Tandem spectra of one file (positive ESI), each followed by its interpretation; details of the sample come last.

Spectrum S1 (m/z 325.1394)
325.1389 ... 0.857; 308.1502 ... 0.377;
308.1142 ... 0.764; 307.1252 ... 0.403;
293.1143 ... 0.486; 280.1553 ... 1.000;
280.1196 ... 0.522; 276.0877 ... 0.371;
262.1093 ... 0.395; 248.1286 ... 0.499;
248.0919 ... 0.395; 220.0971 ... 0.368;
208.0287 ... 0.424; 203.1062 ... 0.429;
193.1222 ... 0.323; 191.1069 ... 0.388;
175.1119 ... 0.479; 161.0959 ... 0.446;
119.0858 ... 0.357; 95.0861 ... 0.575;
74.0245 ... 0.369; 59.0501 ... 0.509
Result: Ion formula probably C15H21N2O6+. The call may need more than this one scan. Retention 271 s.
Peaks: 59.0501 C3H7O+ | 74.0245 C2H4NO2+ | 95.0861 C7H11+ | 119.0858 C9H11+ | 161.0959 C11H13O+ (loss of C4H8N2O5) | 175.1119 C12H15O+ (loss of C3H6N2O5) | 191.1069 C12H15O2+ (loss of C3H6N2O4) | 193.1222 C12H17O2+ (loss of C3H4N2O4) | 220.0971 C12H14NO3+ (loss of C3H7NO3) | 248.0919 C13H14NO4+ (loss of C2H7NO2) | 248.1286 C14H18NO3+ (loss of CH3NO3) | 262.1093 C14H16NO4+ (loss of CH5NO2) | 276.0877 C14H14NO5+ (loss of CH7NO) | 280.1196 C14H18NO5+ (loss of CH3NO) | 293.1143 C14H17N2O5+ (loss of CH4O) | 308.1142 C15H18NO6+ (loss of NH3) | 325.1389 C15H21N2O6+ precursor

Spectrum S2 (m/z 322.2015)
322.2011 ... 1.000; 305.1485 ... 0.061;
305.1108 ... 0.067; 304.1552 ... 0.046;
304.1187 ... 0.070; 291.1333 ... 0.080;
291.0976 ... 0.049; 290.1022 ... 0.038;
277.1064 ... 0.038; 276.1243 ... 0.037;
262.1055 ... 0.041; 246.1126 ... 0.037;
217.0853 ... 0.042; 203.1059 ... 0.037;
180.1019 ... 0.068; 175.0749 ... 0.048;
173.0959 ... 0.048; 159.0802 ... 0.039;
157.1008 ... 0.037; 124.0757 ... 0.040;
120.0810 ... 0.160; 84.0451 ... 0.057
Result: Ion formula probably C18H28NO4+. Retention 272 s.

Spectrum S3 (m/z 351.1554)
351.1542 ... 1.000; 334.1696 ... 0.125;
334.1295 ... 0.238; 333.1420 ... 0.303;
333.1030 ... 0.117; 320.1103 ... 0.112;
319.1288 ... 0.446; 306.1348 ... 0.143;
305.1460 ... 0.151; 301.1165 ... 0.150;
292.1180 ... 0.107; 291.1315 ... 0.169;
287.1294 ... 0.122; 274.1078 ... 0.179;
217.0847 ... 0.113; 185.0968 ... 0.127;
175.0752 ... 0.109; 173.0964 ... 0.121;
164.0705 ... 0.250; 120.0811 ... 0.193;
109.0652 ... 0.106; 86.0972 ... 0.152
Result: Ion formula probably C17H23N2O6+. Retention 272 s.
Peaks: 86.0972 C5H12N+ | 109.0652 C7H9O+ | 120.0811 C8H10N+ | 164.0705 C9H10NO2+ (loss of C8H13NO4) | 173.0964 C12H13O+ (loss of C5H10N2O5) | 175.0752 C11H11O2+ (loss of C6H12N2O4) | 185.0968 C13H13O+ (loss of C4H10N2O5) | 274.1078 C15H16NO4+ (loss of C2H7NO2) | 292.1180 C15H18NO5+ (loss of C2H5NO) | 306.1348 C16H20NO5+ (loss of CH3NO) | 319.1288 C16H19N2O5+ (loss of CH4O) | 334.1295 C17H20NO6+ (loss of NH3) | 351.1542 C17H23N2O6+ precursor

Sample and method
Listed for the study as a whole: Synechococcus, environmental samples
Acquired on: Q Exactive
Sample metadata: method: Pos mode, MS2
Study: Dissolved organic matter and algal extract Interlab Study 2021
